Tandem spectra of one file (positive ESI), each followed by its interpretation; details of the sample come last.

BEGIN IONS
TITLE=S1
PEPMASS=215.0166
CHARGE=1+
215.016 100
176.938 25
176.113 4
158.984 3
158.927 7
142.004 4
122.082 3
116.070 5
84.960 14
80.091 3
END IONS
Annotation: Composition C6H8NaO7+; not identified further. This ion alone may not settle the call. tR 36 s.

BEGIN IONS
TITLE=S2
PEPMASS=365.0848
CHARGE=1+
365.084 100 C15H18NaO9+ (precursor)
222.133 3
203.031 16 C9H8NaO4+
185.042 64 C6H10NaO5+
88.879 2
86.897 2
END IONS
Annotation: Likely formula C15H18O9 ([M+Na]+, ion C15H18NaO9+). Confidence 0.77. tR 70 s.
Candidates for C15H18O9 [M+Na]+, with the chance of each: Caffeic acid 3-glucoside, O=C(O)C=Cc1ccc(O)c(OC2OC(CO)C(O)C(O)C2O)c1, p=0.21 | Glucocaffeic acid, O=C(O)C=Cc1ccc(OC2OC(CO)C(O)C(O)C2O)c(O)c1, p=0.06 | O=C(O)C(=Cc1ccc(O)cc1)OC1OC(CO)C(O)C(O)C1O, p=0.05 | something else, p=0.68

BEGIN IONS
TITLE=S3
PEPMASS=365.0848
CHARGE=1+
365.085 100 C15H18NaO9+ (precursor)
275.223 2
222.836 2
212.946 2
203.031 18 C9H8NaO4+
185.042 67 C6H10NaO5+
END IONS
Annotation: Likely formula C15H18O9 ([M+Na]+, ion C15H18NaO9+). Confidence 0.75. tR 75 s.
Candidates for C15H18O9 [M+Na]+, with the chance of each: Caffeic acid 3-glucoside, O=C(O)C=Cc1ccc(O)c(OC2OC(CO)C(O)C(O)C2O)c1, p=0.17 | Glucocaffeic acid, O=C(O)C=Cc1ccc(OC2OC(CO)C(O)C(O)C2O)c(O)c1, p=0.05 | O=C(O)C(=Cc1ccc(O)cc1)OC1OC(CO)C(O)C(O)C1O, p=0.05 | something else, p=0.73

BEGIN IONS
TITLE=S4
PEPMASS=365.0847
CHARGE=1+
365.085 100 C15H18NaO9+ (precursor)
203.031 13 C9H8NaO4+
185.042 72 C6H10NaO5+
END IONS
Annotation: Likely formula C15H18O9 ([M+Na]+, ion C15H18NaO9+). Confidence 0.84. tR 80 s.
Candidates for C15H18O9 [M+Na]+, with the chance of each: Caffeic acid 3-glucoside, O=C(O)C=Cc1ccc(O)c(OC2OC(CO)C(O)C(O)C2O)c1, p=0.23 | O=C(O)C(=Cc1ccc(O)cc1)OC1OC(CO)C(O)C(O)C1O, p=0.05 | Glucocaffeic acid, O=C(O)C=Cc1ccc(OC2OC(CO)C(O)C(O)C2O)c(O)c1, p=0.05 | something else, p=0.67

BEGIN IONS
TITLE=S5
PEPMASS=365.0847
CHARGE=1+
365.084 100 C15H18NaO9+ (precursor)
203.031 15 C9H8NaO4+
185.042 64 C6H10NaO5+
182.954 2
114.051 2
106.910 2
END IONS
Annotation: Likely formula C15H18O9 ([M+Na]+, ion C15H18NaO9+). Confidence 0.75. tR 85 s.
Candidates for C15H18O9 [M+Na]+, with the chance of each: Caffeic acid 3-glucoside, O=C(O)C=Cc1ccc(O)c(OC2OC(CO)C(O)C(O)C2O)c1, p=0.18 | Glucocaffeic acid, O=C(O)C=Cc1ccc(OC2OC(CO)C(O)C(O)C2O)c(O)c1, p=0.06 | O=C(O)C(=Cc1ccc(O)cc1)OC1OC(CO)C(O)C(O)C1O, p=0.05 | something else, p=0.71

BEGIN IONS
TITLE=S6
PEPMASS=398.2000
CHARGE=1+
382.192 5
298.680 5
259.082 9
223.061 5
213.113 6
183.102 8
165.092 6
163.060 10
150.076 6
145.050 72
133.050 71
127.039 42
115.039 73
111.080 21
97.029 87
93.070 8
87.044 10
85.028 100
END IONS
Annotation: Formula candidates: C20H32NO5S+ (score 0.69, explains 78%). If right, neutral C20H31NO5S, [M+H]+. Assuming C20H32NO5S+: fragments: 223.061 C11H11O5+, 183.102 C10H15O3+, 165.092 C10H13O2+, 163.060 C6H11O5+, 150.076 C5H12NO4+, 145.050 C6H9O4+, 133.050 C5H9O4+, 127.039 C6H7O3+, 115.039 C5H7O3+, 111.080 C7H11O+, 97.029 C5H5O2+, 93.070 C7H9+, 87.044 C4H7O2+, 85.028 C4H5O2+. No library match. tR 102 s.

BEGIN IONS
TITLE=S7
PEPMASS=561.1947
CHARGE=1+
561.195 45 C26H34NaO12+ (precursor)
381.132 13 C20H22NaO6+
328.216 3
327.193 3
258.907 3
203.052 100 C6H12NaO6+
129.029 3
85.077 3
END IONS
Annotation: [M+Na]+ of C26H34O12; probably Tanegoside (Not validated), COc1cc(C2OCC(C(OC3OC(CO)C(O)C(O)C3O)c3ccc(O)c(OC)c3)C2CO)ccc1O or a near isomer. Confidence 0.82. tR 114 s.
Candidates for C26H34O12 [M+Na]+, with the chance of each: Tanegoside (Not validated), COc1cc(C2OCC(C(OC3OC(CO)C(O)C(O)C3O)c3ccc(O)c(OC)c3)C2CO)ccc1O, p=0.17 | something else, p=0.83

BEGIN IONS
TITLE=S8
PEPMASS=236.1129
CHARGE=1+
177.055 17
176.079 10
159.065 100 C7H11O4+ (C2H7NO2 lost)
145.028 3
117.055 2
END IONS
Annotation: [M+NH4]+ of C9H14O6; a weak lead is triacetin, CC(=O)OCC(COC(C)=O)OC(C)=O or something close to it. Confidence 0.57. tR 117 s.
Candidates for C9H14O6 [M+NH4]+, with the chance of each: triacetin, CC(=O)OCC(COC(C)=O)OC(C)=O, p=0.44 | something else, p=0.56

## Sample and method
Source: Cucumis melo
Acquired on: q-exactive
Run details: material: leaf; treatment: seed bacterization with Bacillus subtilis 3610; time: 45 days plant
Title: Bacterized plants 2 - control and 3610
Accession: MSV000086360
